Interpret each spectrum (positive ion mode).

{"Title": "F1", "ParentMz": 355.2632, "ChargeState": "1+", "mass_to_charge": [105.0693, 107.0847, 119.0851, 133.1001, 135.1157, 145.1001, 147.1161, 157.1002, 159.1159, 175.1474, 185.1318, 199.1472, 213.1628, 227.1410, 227.1778, 241.1934, 245.1523, 247.1678, 259.1670, 277.1573, 295.1673, 309.1824, 319.2401, 327.1939, 337.1773, 337.2140, 337.2452, 355.2613], "RelativeIntensity": [2, 2, 2, 2, 2, 2, 2, 2, 3, 2, 2, 3, 4, 2, 3, 3, 4, 2, 2, 2, 2, 3, 2, 2, 4, 3, 4, 100], "assignment": ["C8H9+", "C8H11+", "C9H11+", "C10H13+", "C10H15+", "C11H13+", "C11H15+", "C12H13+", "C12H15+", "C13H19+", "C14H17+", "C15H19+", "C16H21+", "", "C17H23+", "C18H25+", "C16H21O2+", "C16H23O2+", "", "", "", "", "C24H31+ loss of 2 H2O", "", "", "", "", "C24H35O2+ precursor"]}
Interpretation: C24H35O2+; most likely C24H38O4 as [M+H-2H2O]+. No structure assigned. Estimated probability 0.81. Eluted at 7.7 min.
Candidates for C24H38O4 [M+H-2H2O]+, with the chance of each: Apocholic acid, CC(CCC(=O)O)C1CCC2=C3CCC4CC(O)CCC4(C)C3CC(O)C21C: 14% | CC(CCC(=O)O)C1CCC2C3C(O)CC4CCC=CC4(C)C3CC(O)C12C: 8% | other: 78%

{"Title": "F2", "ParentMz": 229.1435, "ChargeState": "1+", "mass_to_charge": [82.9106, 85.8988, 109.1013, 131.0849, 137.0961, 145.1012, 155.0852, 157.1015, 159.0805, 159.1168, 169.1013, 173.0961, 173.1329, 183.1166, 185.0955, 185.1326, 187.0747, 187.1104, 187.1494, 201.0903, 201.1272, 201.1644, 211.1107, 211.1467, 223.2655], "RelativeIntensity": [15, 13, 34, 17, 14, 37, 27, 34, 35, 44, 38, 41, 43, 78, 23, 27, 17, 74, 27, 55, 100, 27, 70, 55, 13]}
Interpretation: Tentative composition C12H21O4+. The call may need more than this one scan. Eluted at 7.8 min.

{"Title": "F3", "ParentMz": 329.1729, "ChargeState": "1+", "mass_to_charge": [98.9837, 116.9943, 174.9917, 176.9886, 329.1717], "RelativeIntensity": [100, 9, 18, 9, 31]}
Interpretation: Tentative composition C18H26NaO4+. This ion alone may not settle the call. Estimated probability 0.85. Eluted at 8.1 min.

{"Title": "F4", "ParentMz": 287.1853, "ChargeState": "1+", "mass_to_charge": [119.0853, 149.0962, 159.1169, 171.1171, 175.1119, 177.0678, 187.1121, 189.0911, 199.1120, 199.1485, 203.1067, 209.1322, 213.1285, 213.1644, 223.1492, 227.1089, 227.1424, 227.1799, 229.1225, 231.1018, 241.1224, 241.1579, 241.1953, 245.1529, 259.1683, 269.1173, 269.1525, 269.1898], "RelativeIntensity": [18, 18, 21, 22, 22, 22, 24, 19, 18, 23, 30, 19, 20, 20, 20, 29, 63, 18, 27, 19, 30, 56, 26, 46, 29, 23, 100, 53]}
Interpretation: Ion formula C15H27O5+; adduct and structure open. A better scan would help confirm this. Eluted at 8.2 min.

{"Title": "F5", "ParentMz": 309.1677, "ChargeState": "1+", "mass_to_charge": [67.0540, 69.0695, 81.0695, 83.0849, 93.0694, 95.0851, 97.1008, 107.0852, 109.0644, 109.1008, 119.0852, 121.1011, 123.1163, 133.1005, 135.1165, 147.1165, 161.1319, 173.0957, 187.1112, 201.1271, 202.1349, 215.1063, 217.1941, 229.1217, 230.1294, 235.2056, 291.1958, 309.1661], "RelativeIntensity": [3, 3, 10, 3, 3, 12, 3, 2, 4, 9, 3, 4, 6, 5, 5, 5, 3, 9, 5, 4, 4, 7, 4, 8, 8, 3, 3, 100], "assignment": ["C5H7+", "C5H9+", "C6H9+", "C6H11+", "C7H9+", "C7H11+", "C7H13+", "C8H11+", "C7H9O+", "C8H13+", "C9H11+", "C9H13+", "C9H15+", "C10H13+", "C10H15+", "C11H15+", "C12H17+", "C12H13O+", "C13H15O+", "C14H17O+", "C14H18O+•", "", "", "", "", "", "", "C15H26NaO5+ precursor"]}
Interpretation: Tentative composition C15H26NaO5+. The call may need more than this one scan. Estimated probability 0.53. Eluted at 8.4 min.

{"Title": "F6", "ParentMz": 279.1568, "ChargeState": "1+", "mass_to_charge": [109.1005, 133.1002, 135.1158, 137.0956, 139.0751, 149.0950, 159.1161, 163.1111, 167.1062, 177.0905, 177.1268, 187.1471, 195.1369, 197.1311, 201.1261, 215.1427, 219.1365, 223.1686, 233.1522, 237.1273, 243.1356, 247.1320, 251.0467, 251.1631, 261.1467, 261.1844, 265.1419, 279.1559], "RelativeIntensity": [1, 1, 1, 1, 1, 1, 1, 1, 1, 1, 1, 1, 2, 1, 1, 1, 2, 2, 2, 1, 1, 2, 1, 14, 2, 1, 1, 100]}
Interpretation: Ion formula C14H24NaO4+; adduct and structure open. This ion alone may not settle the call. Eluted at 8.4 min.

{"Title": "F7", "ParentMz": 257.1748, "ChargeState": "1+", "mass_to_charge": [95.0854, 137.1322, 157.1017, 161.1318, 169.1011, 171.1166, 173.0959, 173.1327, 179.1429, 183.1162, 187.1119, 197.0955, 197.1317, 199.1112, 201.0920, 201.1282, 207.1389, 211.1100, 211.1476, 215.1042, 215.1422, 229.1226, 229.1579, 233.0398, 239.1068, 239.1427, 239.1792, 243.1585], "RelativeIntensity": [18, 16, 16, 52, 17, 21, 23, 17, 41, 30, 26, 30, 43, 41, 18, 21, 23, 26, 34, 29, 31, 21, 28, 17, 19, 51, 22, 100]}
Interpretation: Tentative composition C14H25O4+. Eluted at 8.4 min.

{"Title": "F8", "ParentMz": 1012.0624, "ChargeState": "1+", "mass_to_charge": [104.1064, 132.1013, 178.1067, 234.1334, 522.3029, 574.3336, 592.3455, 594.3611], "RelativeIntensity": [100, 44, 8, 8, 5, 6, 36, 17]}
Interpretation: Fragments with one fitting formula: 132.1013 C6H14NO2+, 104.1064 C5H14NO+. Often a marker: 104.1064 (choline); isomers are possible. Eluted at 8.5 min.

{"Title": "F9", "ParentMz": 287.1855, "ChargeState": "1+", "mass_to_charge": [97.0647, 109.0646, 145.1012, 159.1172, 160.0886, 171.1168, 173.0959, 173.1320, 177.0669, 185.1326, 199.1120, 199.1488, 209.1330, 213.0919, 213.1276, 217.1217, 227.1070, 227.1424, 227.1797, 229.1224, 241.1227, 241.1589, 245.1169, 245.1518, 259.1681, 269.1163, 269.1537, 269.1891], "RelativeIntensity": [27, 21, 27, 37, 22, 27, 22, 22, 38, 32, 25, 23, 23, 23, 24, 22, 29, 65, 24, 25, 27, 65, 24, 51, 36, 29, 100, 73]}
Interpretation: Fragments with one fitting formula: 109.0646 C7H9O+, 97.0647 C6H9O+. Eluted at 8.6 min.

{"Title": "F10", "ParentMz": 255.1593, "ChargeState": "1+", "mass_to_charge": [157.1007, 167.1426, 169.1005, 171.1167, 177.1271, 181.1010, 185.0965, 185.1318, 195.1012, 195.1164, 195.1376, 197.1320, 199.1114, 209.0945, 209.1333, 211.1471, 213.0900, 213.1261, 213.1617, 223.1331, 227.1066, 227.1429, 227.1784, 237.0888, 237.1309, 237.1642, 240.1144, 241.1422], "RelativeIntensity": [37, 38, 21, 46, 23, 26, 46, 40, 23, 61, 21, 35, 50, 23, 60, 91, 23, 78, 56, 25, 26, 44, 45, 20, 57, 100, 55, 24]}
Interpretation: Ion formula C14H23O4+; adduct and structure open. A better scan would help confirm this. Eluted at 8.6 min.

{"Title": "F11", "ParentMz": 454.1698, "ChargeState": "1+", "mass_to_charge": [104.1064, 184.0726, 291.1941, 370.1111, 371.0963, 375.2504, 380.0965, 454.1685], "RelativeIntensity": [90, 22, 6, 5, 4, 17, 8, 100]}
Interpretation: Formula candidates: C21H28NO10+ (score 0.87, explains 57%). Assuming C21H28NO10+: fragments: 380.0965 C17H18NO9+, 371.0963 C16H19O10+, 370.1111 C16H20NO9+, 291.1941 C18H27O3+, 104.1064 C5H14NO+. Eluted at 8.8 min.

{"Title": "F12", "ParentMz": 323.1828, "ChargeState": "1+", "mass_to_charge": [187.1111, 201.1267, 215.1423, 229.1215, 243.1370, 244.1450, 323.1816], "RelativeIntensity": [22, 3, 2, 6, 2, 10, 100], "assignment": ["C13H15O+", "C14H17O+", "C15H19O+", "", "", "", "C16H28NaO5+ precursor"]}
Interpretation: Tentative composition C16H28NaO5+. This ion alone may not settle the call. Estimated probability 0.69. Eluted at 9.0 min.

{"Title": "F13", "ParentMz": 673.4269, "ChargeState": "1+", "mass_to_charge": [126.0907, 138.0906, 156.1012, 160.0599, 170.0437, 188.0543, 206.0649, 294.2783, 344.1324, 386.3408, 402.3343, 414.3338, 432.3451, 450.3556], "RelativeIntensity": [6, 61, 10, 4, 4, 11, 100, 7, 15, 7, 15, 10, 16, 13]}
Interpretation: Fragments with one fitting formula: 156.1012 C8H14NO2+, 138.0906 C8H12NO+, 126.0907 C7H12NO+. Eluted at 9.1 min.

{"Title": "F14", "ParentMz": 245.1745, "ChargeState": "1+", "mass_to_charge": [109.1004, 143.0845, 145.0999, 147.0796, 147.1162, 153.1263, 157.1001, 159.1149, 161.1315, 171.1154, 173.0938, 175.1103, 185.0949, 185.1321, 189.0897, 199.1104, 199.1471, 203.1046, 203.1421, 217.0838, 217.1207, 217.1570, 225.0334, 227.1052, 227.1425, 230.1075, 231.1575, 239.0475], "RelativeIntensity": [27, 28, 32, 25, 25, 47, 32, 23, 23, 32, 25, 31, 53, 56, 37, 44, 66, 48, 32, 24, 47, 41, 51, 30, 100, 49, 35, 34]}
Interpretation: Ion formula C13H25O4+; adduct and structure open. This ion alone may not settle the call. Eluted at 9.2 min.

{"Title": "F15", "ParentMz": 713.4585, "ChargeState": "1+", "mass_to_charge": [161.0956, 170.0441, 178.1221, 188.0547, 196.1325, 206.0653, 277.2520, 294.2780, 384.1641, 442.3664, 454.3653, 472.3770, 490.3878], "RelativeIntensity": [19, 5, 37, 10, 6, 100, 5, 5, 8, 5, 5, 7, 9], "assignment": ["C11H13O+", "C7H8NO4+", "C11H16NO+", "C7H10NO5+", "C11H18NO2+", "C7H12NO6+", "C19H33O+", "C19H36NO+", "C18H26NO8+", "C29H48NO2+", "C30H48NO2+", "C30H50NO3+", "C30H52NO4+"]}
Interpretation: Tentative composition C37H65N2O11+. Estimated probability 0.79. Eluted at 9.4 min.

{"Title": "F16", "ParentMz": 516.3896, "ChargeState": "1+", "mass_to_charge": [104.1066, 132.1015, 516.3881], "RelativeIntensity": [47, 14, 100], "assignment": ["C5H14NO+", "C6H14NO2+", "C28H54NO7+ precursor"]}
Interpretation: Tentatively LDGCC 18:1, CCCCCCCCC=CCCCCCCCC(=O)OCC(O)COC(OCC[N+](C)(C)C)C(=O)[O-] or a related isomer (C28H53NO7, [M+H]+). Estimated probability 0.63. Eluted at 9.5 min.
Candidates for C28H53NO7 [M+H]+, with the chance of each: LDGCC 18:1, CCCCCCCCC=CCCCCCCCC(=O)OCC(O)COC(OCC[N+](C)(C)C)C(=O)[O-]: 63% | other: 37%

{"Title": "F17", "ParentMz": 642.4370, "ChargeState": "1+", "mass_to_charge": [104.1064, 105.1096, 132.1014, 178.1067, 642.4342], "RelativeIntensity": [100, 4, 33, 9, 32], "assignment": ["C5H14NO+", "", "C6H14NO2+", "C7H16NO4+", "C38H60NO7+ precursor"]}
Interpretation: Tentative composition C38H60NO7+. Estimated probability 0.70. Eluted at 9.5 min.
Candidates for C38H59NO7 [M+H]+, with the chance of each: CCC=CCC=CCC=CCC=CCC=CCC=CCC=CCC=CCCC(=O)OCC(O)COC(OCC[N+](C)(C)C)C(=O)[O-] (in silico): 14% | other: 86%

{"Title": "F18", "ParentMz": 595.2861, "ChargeState": "1+", "mass_to_charge": [176.9918, 184.0728, 203.0523, 265.0076, 283.0181, 313.2728, 353.2645, 357.0544, 415.2208, 433.2316, 595.2792], "RelativeIntensity": [12, 5, 17, 40, 100, 96, 10, 10, 62, 21, 28], "assignment": ["C3H7NaO5P+", "", "C6H12NaO6+", "C6H11NaO8P+", "C6H13NaO9P+", "C19H37O3+", "C19H38NaO4+", "C9H19NaO11P+", "C19H37NaO6P+", "C19H39NaO7P+", "C25H49NaO12P+ precursor"]}
Interpretation: Probably LPI 16:0, C25H49O12P, as [M+Na]+. Estimated probability 0.84. Eluted at 9.6 min.

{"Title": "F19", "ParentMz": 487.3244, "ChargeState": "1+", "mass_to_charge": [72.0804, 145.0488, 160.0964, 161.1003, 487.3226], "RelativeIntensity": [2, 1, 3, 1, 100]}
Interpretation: Tentative composition C24H48NaO8+. This ion alone may not settle the call. Eluted at 9.8 min.

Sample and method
Source given for the study: environmental samples
Instrument: LTQ Orbitrap Elite
Material: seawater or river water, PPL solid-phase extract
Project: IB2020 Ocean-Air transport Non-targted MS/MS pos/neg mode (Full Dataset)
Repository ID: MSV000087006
